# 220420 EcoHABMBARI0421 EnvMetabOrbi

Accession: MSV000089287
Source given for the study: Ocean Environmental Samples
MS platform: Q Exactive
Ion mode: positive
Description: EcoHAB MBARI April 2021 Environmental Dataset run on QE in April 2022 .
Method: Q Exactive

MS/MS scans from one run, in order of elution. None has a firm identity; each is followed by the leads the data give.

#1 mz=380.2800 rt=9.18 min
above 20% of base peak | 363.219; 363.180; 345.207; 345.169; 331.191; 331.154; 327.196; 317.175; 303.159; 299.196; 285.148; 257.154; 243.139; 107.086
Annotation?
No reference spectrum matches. No formula scored well. Small ions: 107.086 C8H11+.

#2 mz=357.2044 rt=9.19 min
above 20% of base peak | 357.206 [C20H30NaO4+ (precursor)]
5-20% | 339.195; 297.149; 161.096 [C11H13O+]; 159.117 [C12H15+]; 145.101 [C11H13+]; 133.102 [C10H13+]; 119.086 [C9H11+]; 109.101 [C8H13+]; 109.065 [C7H9O+]; 107.086 [C8H11+]; 95.086 [C7H11+]; 95.049 [C6H7O+]; 81.070 [C6H9+]
What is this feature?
Best ion formula, uncertain: C20H30NaO4+. (p = 0.66)

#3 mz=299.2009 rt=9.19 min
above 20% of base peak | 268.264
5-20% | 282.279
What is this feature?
Ion formula C20H27O2+; adduct and structure open. This scan alone may not settle the call. Much of the strong signal is not assigned to this ion.

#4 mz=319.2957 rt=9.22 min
above 20% of base peak | 242.212 [C14H28NO2+ (C3H11NO lost)]; 113.060 [C6H9O2+]
5-20% | 301.180; 273.185; 255.243 [C15H31N2O+ (C2H8O2 lost)]; 210.186; 114.063; 95.086 [C7H11+]
below 5% | 109.101 [C8H13+]
Best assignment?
Best ion formula, uncertain: C17H39N2O3+. This ion alone may not settle the call. (p = 0.85)

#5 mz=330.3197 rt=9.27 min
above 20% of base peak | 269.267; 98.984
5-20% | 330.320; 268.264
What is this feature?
Ion formula C19H41N2O2+; adduct and structure open. The selected precursor is its M+1 isotope peak.

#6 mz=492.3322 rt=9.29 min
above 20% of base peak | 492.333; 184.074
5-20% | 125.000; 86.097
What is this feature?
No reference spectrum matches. Tentative formulas, best first: C28H46NO6+, score 0.90. Small ions: 86.097 C5H12N+.

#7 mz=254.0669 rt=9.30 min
above 20% of base peak | 236.057 [C12H14NS2+ (H2O lost)]; 167.994 [C7H6NS2+ (C5H10O lost)]; 98.984
5-20% | 254.068 [C12H16NOS2+ (precursor)]; 219.174; 164.079; 163.076; 155.107; 106.037; 105.034 [C7H5O+]
below 5% | 237.185; 95.086 [C7H11+]; 87.081 [C5H11O+]; 81.070 [C6H9+]
What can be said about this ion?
Likely formula C12H15NOS2 ([M+H]+, ion C12H16NOS2+). Class: Benzothiazoles. This scan alone may not settle the call. (p = 0.91)

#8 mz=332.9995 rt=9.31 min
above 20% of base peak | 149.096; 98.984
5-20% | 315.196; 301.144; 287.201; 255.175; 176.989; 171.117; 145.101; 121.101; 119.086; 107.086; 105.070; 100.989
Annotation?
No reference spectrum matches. No formula scored well. Small ions: 121.101 C9H13+, 119.086 C9H11+, 107.086 C8H11+, 105.070 C8H9+.

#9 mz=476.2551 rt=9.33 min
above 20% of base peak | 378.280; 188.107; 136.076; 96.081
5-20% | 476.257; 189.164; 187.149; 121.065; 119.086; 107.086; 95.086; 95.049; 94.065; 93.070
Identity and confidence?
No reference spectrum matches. No formula scored well. Small ions: 136.076 C8H10NO+, 121.065 C8H9O+, 119.086 C9H11+, 107.086 C8H11+, 96.081 C6H10N+, 95.086 C7H11+, 95.049 C6H7O+, 94.065 C6H8N+, 93.070 C7H9+.

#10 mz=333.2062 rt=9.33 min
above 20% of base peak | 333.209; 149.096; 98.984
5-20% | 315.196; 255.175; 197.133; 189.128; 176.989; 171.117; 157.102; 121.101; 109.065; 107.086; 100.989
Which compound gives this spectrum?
Ion formula C20H29O4+; adduct and structure open. Much of the strong signal is not assigned to this ion.

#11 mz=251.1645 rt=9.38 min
above 20% of base peak | 251.165 [C15H23O3+ (precursor)]; 233.154 [C15H21O2+ (H2O lost)]; 163.148 [C12H19+ (C3H4O3 lost)]; 147.117 [C11H15+]; 98.984
5-20% | 219.139; 205.159 [C14H21O+ (CH2O2 lost)]; 191.144 [C13H19O+ (C2H4O2 lost)]; 191.107 [C12H15O2+ (C3H8O lost)]; 159.117 [C12H15+ (C3H8O3 lost)]; 145.101 [C11H13+]; 107.086 [C8H11+]; 105.070 [C8H9+]; 93.070 [C7H9+]
What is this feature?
Likely formula C15H22O3 ([M+H]+, ion C15H23O3+). (p = 0.86)

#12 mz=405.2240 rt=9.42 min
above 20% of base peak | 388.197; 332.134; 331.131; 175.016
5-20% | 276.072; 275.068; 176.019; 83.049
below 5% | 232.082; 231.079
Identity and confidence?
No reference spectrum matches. Tentative formulas, best first: C18H33N2O8+, score 0.77. Under C18H33N2O8+: fragments: 388.197 C18H30NO8+, 332.134 C14H22NO8+, 276.072 C10H14NO8+, 232.082 C9H14NO6+, 83.049 C5H7O+. Mass differences fit NH3 to 388.197.

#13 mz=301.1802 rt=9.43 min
above 20% of base peak | 301.180 [C19H25O3+ (precursor)]; 283.170 [C19H23O2+ (H2O lost)]; 240.232; 99.044 [C5H7O2+]
5-20% | 269.154 [C18H21O2+ (CH4O lost)]; 255.175 [C18H23O+ (CH2O2 lost)]; 241.159 [C17H21O+ (C2H4O2 lost)]; 241.123 [C16H17O2+ (C3H8O lost)]; 223.149 [C17H19+ (C2H6O3 lost)]; 199.112 [C14H15O+]; 157.102 [C12H13+]; 109.101 [C8H13+]; 107.086 [C8H11+]; 95.086 [C7H11+]
Which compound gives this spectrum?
Ion formula C19H25O3+; adduct and structure open. (p = 1.00)

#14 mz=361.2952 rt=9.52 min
above 20% of base peak | 255.232 [C16H31O2+]; 237.222; 219.211; 135.117 [C10H15+]; 123.117 [C9H15+]; 121.101 [C9H13+]; 109.101 [C8H13+]; 107.086 [C8H11+]; 97.065 [C6H9O+]; 95.086 [C7H11+]; 93.070 [C7H9+]; 81.070 [C6H9+]
5-20% | 343.191; 329.175
What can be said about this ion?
Best ion formula, uncertain: C20H41O5+. (p = 0.75)

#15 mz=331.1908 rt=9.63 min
above 20% of base peak | 331.190 [C20H27O4+ (precursor)]; 313.180 [C20H25O3+ (H2O lost)]; 285.185 [C19H25O2+ (CH2O2 lost)]; 271.169 [C18H23O2+ (C2H4O2 lost)]; 171.117 [C13H15+]; 145.101 [C11H13+]; 133.101 [C10H13+]; 119.086 [C9H11+]; 107.086 [C8H11+]; 105.070 [C8H9+]; 98.984; 95.086 [C7H11+]; 93.070 [C7H9+]; 81.070 [C6H9+]
Annotation?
Ion formula C20H27O4+; adduct and structure open. (p = 1.00)

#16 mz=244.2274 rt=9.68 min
above 20% of base peak | 244.227 [C14H30NO2+ (precursor)]; 227.201 [C14H27O2+ (NH3 lost)]; 226.217 [C14H28NO+ (H2O lost)]; 95.086 [C7H11+]
5-20% | 226.182; 183.174 [C12H23O+ (C2H7NO lost)]; 123.117 [C9H15+]; 109.101 [C8H13+]; 97.101 [C7H13+]; 85.102 [C6H13+]; 83.086 [C6H11+]; 81.070 [C6H9+]
below 5% | 198.136; 180.175 [C12H22N+ (C2H8O2 lost)]
What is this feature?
Tentatively N-(3-hydroxypropyl)undecanamide, CCCCCCCCCCC(=O)NCCCO or a related isomer (C14H29NO2, [M+H]+). Class: Organonitrogen compounds. (p = 0.52).
Candidates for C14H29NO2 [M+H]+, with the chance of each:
  N-lauroylethanolamine, CCCCCCCCCCCC(=O)NCCO, p=0.30
  N-(3-hydroxypropyl)undecanamide, CCCCCCCCCCC(=O)NCCCO, p=0.11
  2-aminoethyl dodecanoate, CCCCCCCCCCCC(=O)OCCN, p=0.05
  none of these, p=0.54

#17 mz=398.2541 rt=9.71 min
above 20% of base peak | 380.317; 201.128 [C14H17O+]; 183.117 [C14H15+]; 161.096 [C11H13O+]; 159.117 [C12H15+]; 157.101 [C12H13+]; 133.101 [C10H13+]; 119.086 [C9H11+]; 117.070 [C9H9+]; 105.070 [C8H9+]; 95.086 [C7H11+]; 93.070 [C7H9+]; 91.054 [C7H7+]; 85.029 [C4H5O2+]
Annotation?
Likely formula C21H32O6 ([M+NH4]+, ion C21H36NO6+). (p = 0.86)

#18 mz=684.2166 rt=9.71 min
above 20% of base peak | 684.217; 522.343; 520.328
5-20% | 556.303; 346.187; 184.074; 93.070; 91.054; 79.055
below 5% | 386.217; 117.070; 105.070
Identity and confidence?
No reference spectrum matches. No formula scored well. Small ions: 93.070 C7H9+, 91.054 C7H7+, 79.055 C6H7+.

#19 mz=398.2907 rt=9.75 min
above 20% of base peak | 380.317; 183.117 [C14H15+]; 161.096 [C11H13O+]; 157.102 [C12H13+]; 145.101 [C11H13+]; 133.101 [C10H13+]; 131.086 [C10H11+]; 119.086 [C9H11+]; 117.070 [C9H9+]; 107.086 [C8H11+]; 105.070 [C8H9+]; 93.070 [C7H9+]; 91.054 [C7H7+]; 85.029 [C4H5O2+]
Best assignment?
Likely formula C22H36O5 ([M+NH4]+, ion C22H40NO5+). (p = 0.79)

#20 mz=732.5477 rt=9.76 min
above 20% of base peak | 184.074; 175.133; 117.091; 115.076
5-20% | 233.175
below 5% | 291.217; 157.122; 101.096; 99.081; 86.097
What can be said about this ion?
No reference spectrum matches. Tentative formulas, best first: C40H80NO6P2+, score 0.09. Small ions: 117.091 C6H13O2+, 115.076 C6H11O2+.

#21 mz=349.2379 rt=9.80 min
above 20% of base peak | 155.107 [C9H15O2+]; 113.096 [C7H13O+]; 97.065 [C6H9O+]; 95.086 [C7H11+]
5-20% | 332.194; 317.175; 135.081 [C9H11O+]; 133.102 [C10H13+]; 119.086 [C9H11+]; 109.065 [C7H9O+]; 107.086 [C8H11+]; 93.070 [C7H9+]; 91.054 [C7H7+]; 81.070 [C6H9+]
Best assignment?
Likely formula C21H32O4 ([M+H]+, ion C21H33O4+). (p = 0.87)

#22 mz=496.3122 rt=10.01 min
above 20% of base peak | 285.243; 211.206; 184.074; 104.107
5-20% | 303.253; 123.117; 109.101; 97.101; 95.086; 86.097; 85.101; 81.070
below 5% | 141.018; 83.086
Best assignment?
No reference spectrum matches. No formula scored well. Small ions: 123.117 C9H15+, 109.101 C8H13+, 104.107 C5H14NO+, 97.101 C7H13+, 95.086 C7H11+, 86.097 C5H12N+, 85.101 C6H13+, 81.070 C6H9+.

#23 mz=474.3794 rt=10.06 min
above 20% of base peak | 474.379 [C26H52NO6+ (precursor)]; 459.127; 285.243 [C17H33O3+]
5-20% | 458.121; 444.106; 149.097 [C10H13O+]; 133.102 [C10H13+]; 121.101 [C9H13+]; 119.086 [C9H11+]; 109.101 [C8H13+]; 107.086 [C8H11+]; 95.086 [C7H11+]; 93.070 [C7H9+]; 81.070 [C6H9+]
What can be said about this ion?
Best ion formula, uncertain: C26H52NO6+. (p = 0.53)

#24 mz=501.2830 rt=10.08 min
above 20% of base peak | 329.269 [C19H37O4+]; 117.055 [C5H9O3+]
5-20% | 311.259 [C19H35O3+]; 253.047 [C8H14O7P+]; 155.011 [C3H8O5P+]; 98.984 [H4O4P+]
below 5% | 197.021 [C5H10O6P+]; 173.021 [C3H10O6P+]
Best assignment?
Tentatively the lipid LPG 16:0;O (C22H45O10P, [M+H]+). (p = 0.63)

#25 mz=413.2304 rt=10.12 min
above 20% of base peak | 115.076 [C6H11O2+]
5-20% | 413.224; 207.138 [C13H19O2+]; 205.123 [C13H17O2+]; 189.127 [C13H17O+]; 173.096 [C12H13O+]; 151.075 [C9H11O2+]; 145.101 [C11H13+]; 123.081 [C8H11O+]; 119.086 [C9H11+]; 109.065 [C7H9O+]; 107.086 [C8H11+]; 95.049 [C6H7O+]
below 5% | 381.244
What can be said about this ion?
Likely formula C18H37O8P ([M+H]+, ion C18H38O8P+). This scan alone may not settle the call. (p = 0.84).
Candidates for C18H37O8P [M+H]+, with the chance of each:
  CCCCOCCOP(=O)(OCCOCCCC)OCC(=O)OCCCC (in silico), p=0.14
  none of these, p=0.86

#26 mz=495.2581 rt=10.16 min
above 20% of base peak | 495.261 [C31H35N4S+ (precursor)]; 269.111 [C16H17N2S+]; 227.064 [C13H11N2S+]; 166.069 [C9H12NS+]
5-20% | 381.330; 328.181 [C22H22N3+]; 286.135 [C19H16N3+]; 211.136; 194.084 [C13H10N2+•]
below 5% | 285.127; 169.088; 124.022 [C6H6NS+]; 95.085 [C7H11+]
Annotation?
Best ion formula, uncertain: C31H35N4S+. (p = 0.75)

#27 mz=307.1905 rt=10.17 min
above 20% of base peak | 307.190 [C18H27O4+ (precursor)]; 289.181 [C18H25O3+ (H2O lost)]; 233.154 [C15H21O2+ (C3H6O2 lost)]; 163.075 [C10H11O2+]; 125.096 [C8H13O+]; 109.101 [C8H13+]; 107.086 [C8H11+]
5-20% | 289.216; 149.097 [C10H13O+]; 121.101 [C9H13+]; 95.086 [C7H11+]; 93.070 [C7H9+]; 81.070 [C6H9+]; 79.054 [C6H7+]
Identity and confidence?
Tentatively the lipid FA 18:5;O2 (C18H26O4, [M+H]+). (p = 0.57)

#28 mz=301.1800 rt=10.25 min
above 20% of base peak | 301.180 [C19H25O3+ (precursor)]; 283.206; 269.154 [C18H21O2+ (CH4O lost)]; 240.232
5-20% | 273.149 [C17H21O3+ (C2H4 lost)]; 265.196; 241.159 [C17H21O+ (C2H4O2 lost)]; 231.138 [C15H19O2+ (C4H6O lost)]; 230.131 [C15H18O2+•]; 109.101 [C8H13+]; 107.086 [C8H11+]; 105.070 [C8H9+]; 95.086 [C7H11+]; 93.070 [C7H9+]
What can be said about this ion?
Ion formula C19H25O3+; adduct and structure open. (p = 0.97)

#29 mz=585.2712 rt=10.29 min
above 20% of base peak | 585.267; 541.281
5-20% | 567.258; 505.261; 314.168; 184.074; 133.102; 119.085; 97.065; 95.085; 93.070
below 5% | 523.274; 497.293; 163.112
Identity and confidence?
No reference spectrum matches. No formula scored well. Mass differences fit CO2 to 541.281. Small ions: 133.102 C10H13+, 119.085 C9H11+, 97.065 C6H9O+, 95.085 C7H11+, 93.070 C7H9+.
